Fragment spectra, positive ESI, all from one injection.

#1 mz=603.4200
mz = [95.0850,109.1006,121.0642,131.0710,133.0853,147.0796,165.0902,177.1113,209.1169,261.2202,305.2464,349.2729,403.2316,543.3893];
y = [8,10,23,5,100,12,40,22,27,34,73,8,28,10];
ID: Low-mass fragments fit 133.0853 C6H13O3+, 121.0642 C8H9O+, 109.1006 C8H13+, 95.0850 C7H11+. Often a marker: 133.0853 (polyethylene glycol unit); isomers are possible. Formula: undetermined. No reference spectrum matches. Retention 16.2 min.

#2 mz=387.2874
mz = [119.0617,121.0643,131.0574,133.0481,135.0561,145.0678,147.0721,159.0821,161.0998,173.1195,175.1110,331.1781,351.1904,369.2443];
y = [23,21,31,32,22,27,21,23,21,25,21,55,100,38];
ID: Tentative composition C25H39O3+. Much of the strong signal is not assigned to this ion. Retention 16.3 min.

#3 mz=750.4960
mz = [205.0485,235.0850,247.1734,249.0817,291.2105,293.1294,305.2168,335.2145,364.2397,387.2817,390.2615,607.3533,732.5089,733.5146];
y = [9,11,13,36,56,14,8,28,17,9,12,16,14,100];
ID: Ion formula C38H72NO13+; adduct and structure open. This scan alone may not settle the call. Much of the strong signal is not assigned to this ion. Retention 16.3 min.

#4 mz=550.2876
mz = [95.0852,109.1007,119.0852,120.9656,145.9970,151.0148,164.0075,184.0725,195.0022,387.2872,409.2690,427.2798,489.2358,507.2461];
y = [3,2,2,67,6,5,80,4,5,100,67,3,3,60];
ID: Likely the lipid LPE 22:5 (C27H46NO7P, [M+Na]+). (p = 0.82). Retention 16.3 min.
Peak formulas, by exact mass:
- 145.9970: C2H6NNaO3P+
- 164.0075: C2H8NNaO4P+
- 195.0022: C3H9NaO6P+
- 387.2872: C25H39O3+
- 409.2690: C25H38NaO3+
- 507.2461: C25H41NaO7P+ (loss of C2H5N)

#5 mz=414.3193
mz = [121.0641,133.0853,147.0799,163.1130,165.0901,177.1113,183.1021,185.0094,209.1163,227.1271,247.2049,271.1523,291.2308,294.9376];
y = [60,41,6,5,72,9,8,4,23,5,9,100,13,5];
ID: Ion C23H44NO5+, likely [M+NH4]+ of C23H40O5; structure open. (p = 0.96). Retention 16.3 min.
Peak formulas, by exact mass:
- 121.0641: C8H9O+
- 147.0799: C10H11O+
- 165.0901: C10H13O2+
- 209.1163: C12H17O3+
- 227.1271: C12H19O4+
- 271.1523: C14H23O5+
Chance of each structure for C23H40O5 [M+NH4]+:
- 0.30 CCCCCCC(C)(C)c1ccc(OCCOCCOCCOCCO)cc1
- 0.70 other

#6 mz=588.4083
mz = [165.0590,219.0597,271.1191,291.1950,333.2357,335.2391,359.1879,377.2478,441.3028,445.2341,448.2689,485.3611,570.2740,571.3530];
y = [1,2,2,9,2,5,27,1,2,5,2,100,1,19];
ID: Tentative composition C31H58NO9+. This scan alone may not settle the call. Much of the strong signal is not assigned to this ion. Retention 16.3 min.

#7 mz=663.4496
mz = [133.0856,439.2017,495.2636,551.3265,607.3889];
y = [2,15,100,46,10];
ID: Likely Tris(2,4-di-tert-butylphenyl)phosphate, CC(C)(C)c1ccc(OP(=O)(Oc2ccc(C(C)(C)C)cc2C(C)(C)C)Oc2ccc(C(C)(C)C)cc2C(C)(C)C)c(C(C)(C)C)c1 or a close isomer (C42H63O4P, [M+H]+). Likely class: Organic phosphoric acids and derivatives. (p = 0.75). Retention 16.4 min.
Peak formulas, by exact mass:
- 439.2017: C26H32O4P+
- 495.2636: C30H40O4P+
- 551.3265: C34H48O4P+
- 607.3889: C38H56O4P+ (loss of C4H8)
Chance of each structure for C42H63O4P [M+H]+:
- 0.40 Tris(2,4-di-tert-butylphenyl)phosphate, CC(C)(C)c1ccc(OP(=O)(Oc2ccc(C(C)(C)C)cc2C(C)(C)C)Oc2ccc(C(C)(C)C)cc2C(C)(C)C)c(C(C)(C)C)c1
- 0.04 tris(3,5-ditert-butylphenyl) phosphate, CC(C)(C)c1cc(OP(=O)(Oc2cc(C(C)(C)C)cc(C(C)(C)C)c2)Oc2cc(C(C)(C)C)cc(C(C)(C)C)c2)cc(C(C)(C)C)c1
- 0.56 other

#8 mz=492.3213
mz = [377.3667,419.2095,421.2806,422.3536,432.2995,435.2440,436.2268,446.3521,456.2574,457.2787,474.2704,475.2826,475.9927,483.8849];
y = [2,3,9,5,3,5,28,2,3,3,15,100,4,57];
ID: Tentative composition C28H47NO4P+. This ion alone may not settle the call. Retention 16.4 min.

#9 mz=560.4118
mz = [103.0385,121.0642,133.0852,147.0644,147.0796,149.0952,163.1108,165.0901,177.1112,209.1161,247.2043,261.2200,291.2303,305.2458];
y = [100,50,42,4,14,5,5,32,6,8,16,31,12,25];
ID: Tentative composition C30H58NO8+. (p = 0.59). Retention 16.4 min.
Peak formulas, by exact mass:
- 103.0385: C4H7O3+
- 121.0642: C8H9O+
- 147.0796: C10H11O+
- 149.0952: C10H13O+
- 163.1108: C11H15O+
- 165.0901: C10H13O2+
- 209.1161: C12H17O3+
- 247.2043: C17H27O+
- 261.2200: C18H29O+
- 291.2303: C19H31O2+
- 305.2458: C20H33O2+
Chance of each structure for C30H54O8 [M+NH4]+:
- 0.07 CCCCCCCCCCc1ccc(OCCOCCOCCOCCOCCOCCOCCO)cc1 (in silico)
- 0.03 CCCCCCCC(C)(C)c1ccc(OCCOCCOCCOCCOCCOCCOCCO)cc1 (in silico)
- 0.90 other

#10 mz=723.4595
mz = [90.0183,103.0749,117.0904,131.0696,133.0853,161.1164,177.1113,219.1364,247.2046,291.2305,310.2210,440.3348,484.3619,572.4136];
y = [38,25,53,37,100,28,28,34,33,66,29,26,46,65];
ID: Low-mass fragments fit 161.1164 C8H17O3+, 133.0853 C6H13O3+, 131.0696 C6H11O3+, 117.0904 C6H13O2+, 103.0749 C5H11O2+. Often a marker: 133.0853 (polyethylene glycol unit); isomers are possible. Candidate ion formulas, none certain: C35H67N2O13+ (score 0.27, explains 100%). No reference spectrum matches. Retention 16.5 min.

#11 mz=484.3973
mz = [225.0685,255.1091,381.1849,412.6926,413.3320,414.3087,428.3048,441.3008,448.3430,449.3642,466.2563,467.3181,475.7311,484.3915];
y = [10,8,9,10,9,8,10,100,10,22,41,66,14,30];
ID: Tentative composition C28H54NO5+. This scan alone may not settle the call. Much of the strong signal is not assigned to this ion. Retention 16.6 min.

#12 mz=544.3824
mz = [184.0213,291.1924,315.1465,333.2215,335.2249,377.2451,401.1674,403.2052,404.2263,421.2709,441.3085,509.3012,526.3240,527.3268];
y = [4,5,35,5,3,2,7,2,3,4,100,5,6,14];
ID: Tentative composition C29H54NO8+. This scan alone may not settle the call. Retention 16.7 min.

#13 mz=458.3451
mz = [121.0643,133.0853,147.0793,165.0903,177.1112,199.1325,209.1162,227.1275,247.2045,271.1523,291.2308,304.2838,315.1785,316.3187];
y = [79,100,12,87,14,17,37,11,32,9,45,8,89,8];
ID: [M+NH4]+ of C25H44O6; a weak lead is CCCCCCC(C)(C)c1ccc(OCCOCCOCCOCCOCCO)cc1 or something close to it. (p = 0.52). Retention 16.7 min.
Peak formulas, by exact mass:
- 121.0643: C8H9O+
- 147.0793: C10H11O+
- 165.0903: C10H13O2+
- 199.1325: C11H19O3+
- 209.1162: C12H17O3+
- 227.1275: C12H19O4+
- 247.2045: C17H27O+
- 271.1523: C14H23O5+
- 304.2838: C17H38NO3+
- 315.1785: C16H27O6+
- 316.3187: C19H42NO2+
Chance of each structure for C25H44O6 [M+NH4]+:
- 0.32 CCCCCCC(C)(C)c1ccc(OCCOCCOCCOCCOCCO)cc1
- 0.11 CCCCCCCCCc1ccc(OCCOCCOCCOCCOCCO)cc1
- 0.04 CCCCCC(C)(CC)c1ccc(OCCOCCOCCOCCOCCO)cc1
- 0.04 CCC(C)CCC(CC)c1ccc(OCCOCCOCCOCCOCCO)cc1
- 0.49 other

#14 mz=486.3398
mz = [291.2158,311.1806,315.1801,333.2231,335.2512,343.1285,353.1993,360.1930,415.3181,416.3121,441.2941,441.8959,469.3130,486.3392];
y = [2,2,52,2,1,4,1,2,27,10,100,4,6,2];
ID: Tentative composition C26H48NO7+. This scan alone may not settle the call. Much of the strong signal is not assigned to this ion. Retention 16.8 min.

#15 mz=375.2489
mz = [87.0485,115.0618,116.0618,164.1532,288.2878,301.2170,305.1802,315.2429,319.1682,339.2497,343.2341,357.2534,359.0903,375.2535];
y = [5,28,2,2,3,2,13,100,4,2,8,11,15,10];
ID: Tentative composition C21H36NaO4+. This ion alone may not settle the call. Much of the strong signal is not assigned to this ion. Retention 16.9 min.

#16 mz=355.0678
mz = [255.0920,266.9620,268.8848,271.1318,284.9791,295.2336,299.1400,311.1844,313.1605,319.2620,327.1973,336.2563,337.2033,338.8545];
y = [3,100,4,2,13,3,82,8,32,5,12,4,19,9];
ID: Likely siloxane background ion. This scan alone may not settle the call. (p = 0.93). Retention 17.0 min.

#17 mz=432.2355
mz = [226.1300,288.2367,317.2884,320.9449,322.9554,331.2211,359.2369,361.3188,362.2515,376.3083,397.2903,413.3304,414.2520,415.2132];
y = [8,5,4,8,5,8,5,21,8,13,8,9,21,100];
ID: Tentative composition C24H34NO6+. Retention 17.0 min.

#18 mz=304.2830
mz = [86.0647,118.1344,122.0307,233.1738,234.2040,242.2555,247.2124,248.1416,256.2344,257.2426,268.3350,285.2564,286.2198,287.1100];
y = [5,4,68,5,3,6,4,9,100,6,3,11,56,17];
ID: Ion formula C17H38NO3+; adduct and structure open. This scan alone may not settle the call. Much of the strong signal is not assigned to this ion. Retention 17.0 min.

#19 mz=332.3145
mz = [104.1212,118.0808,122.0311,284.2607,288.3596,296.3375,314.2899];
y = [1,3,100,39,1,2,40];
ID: Ion formula C19H42NO3+; adduct and structure open. This scan alone may not settle the call. Much of the strong signal is not assigned to this ion. Retention 17.2 min.

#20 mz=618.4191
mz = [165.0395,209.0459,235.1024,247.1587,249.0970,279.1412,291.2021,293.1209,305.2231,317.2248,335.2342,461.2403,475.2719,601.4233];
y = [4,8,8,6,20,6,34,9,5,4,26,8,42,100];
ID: Tentative composition C32H60NO10+. This scan alone may not settle the call. Retention 17.2 min.

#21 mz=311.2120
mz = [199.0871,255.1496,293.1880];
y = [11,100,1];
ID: Ion C18H32O2P+, likely [M+H]+ of C18H31O2P; structure open. (p = 0.79). Retention 17.3 min.
Peak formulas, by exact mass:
- 199.0871: C10H16O2P+
- 255.1496: C14H24O2P+ (loss of C4H8)
Chance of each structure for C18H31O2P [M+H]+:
- 0.15 CC(C)(C)c1cc(C(C)(C)C)c(OPO)c(C(C)(C)C)c1 (in silico)
- 0.85 other

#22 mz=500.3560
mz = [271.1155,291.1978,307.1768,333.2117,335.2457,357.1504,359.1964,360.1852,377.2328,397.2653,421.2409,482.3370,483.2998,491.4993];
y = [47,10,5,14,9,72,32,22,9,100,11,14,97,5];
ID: Ion formula C27H50NO7+; adduct and structure open. This scan alone may not settle the call. Much of the strong signal is not assigned to this ion. Retention 17.3 min.

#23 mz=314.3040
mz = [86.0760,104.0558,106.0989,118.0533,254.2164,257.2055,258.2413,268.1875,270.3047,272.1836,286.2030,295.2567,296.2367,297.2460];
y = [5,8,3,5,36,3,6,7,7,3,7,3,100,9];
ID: Tentative composition C19H40NO2+. Much of the strong signal is not assigned to this ion. Retention 17.4 min.

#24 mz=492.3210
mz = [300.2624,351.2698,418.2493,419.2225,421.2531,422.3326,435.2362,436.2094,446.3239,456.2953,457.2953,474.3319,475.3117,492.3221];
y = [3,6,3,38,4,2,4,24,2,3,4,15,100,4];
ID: Tentative composition C28H47NO4P+. This scan alone may not settle the call. Much of the strong signal is not assigned to this ion. Retention 17.6 min.

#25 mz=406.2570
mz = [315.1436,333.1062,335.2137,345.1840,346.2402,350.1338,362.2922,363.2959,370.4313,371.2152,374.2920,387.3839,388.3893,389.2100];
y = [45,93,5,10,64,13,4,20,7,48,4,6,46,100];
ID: Tentative composition C23H36NO5+. This scan alone may not settle the call. Much of the strong signal is not assigned to this ion. Retention 17.7 min.

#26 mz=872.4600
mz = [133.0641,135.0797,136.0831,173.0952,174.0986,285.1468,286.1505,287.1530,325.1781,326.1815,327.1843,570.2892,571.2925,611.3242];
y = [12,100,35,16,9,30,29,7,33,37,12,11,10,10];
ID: Tentative composition C54H64NO9+. The selected precursor is its M+2 isotope peak. (p = 0.61). Retention 17.7 min.

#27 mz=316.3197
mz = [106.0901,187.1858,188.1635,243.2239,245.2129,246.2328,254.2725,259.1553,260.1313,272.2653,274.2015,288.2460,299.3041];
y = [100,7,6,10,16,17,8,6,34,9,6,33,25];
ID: Ion formula C19H42NO2+; adduct and structure open. This scan alone may not settle the call. Retention 17.8 min.

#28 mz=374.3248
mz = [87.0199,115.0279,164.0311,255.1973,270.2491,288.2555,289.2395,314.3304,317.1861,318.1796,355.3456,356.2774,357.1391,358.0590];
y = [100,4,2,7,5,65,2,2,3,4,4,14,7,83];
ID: Tentative composition C21H44NO4+. This scan alone may not settle the call. Much of the strong signal is not assigned to this ion. Retention 17.8 min.

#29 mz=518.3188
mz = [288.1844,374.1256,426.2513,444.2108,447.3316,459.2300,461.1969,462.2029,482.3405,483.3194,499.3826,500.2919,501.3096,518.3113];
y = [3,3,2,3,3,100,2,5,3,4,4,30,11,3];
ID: Ion formula C24H50NNaO7P+; adduct and structure open. This scan alone may not settle the call. Much of the strong signal is not assigned to this ion. Retention 17.9 min.

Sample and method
Source: Homo sapiens
Acquired on: LTQ Orbitrap Velos
Preparation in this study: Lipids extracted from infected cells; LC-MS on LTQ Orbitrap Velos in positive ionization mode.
Time: 24 h post-infection
Strain: 2B4
Material: cells
Method: lipidomics, positive ionization, LTQ Orbitrap Velos
Dose: MOI 5
Treatment: icSARS-CoV infection
Data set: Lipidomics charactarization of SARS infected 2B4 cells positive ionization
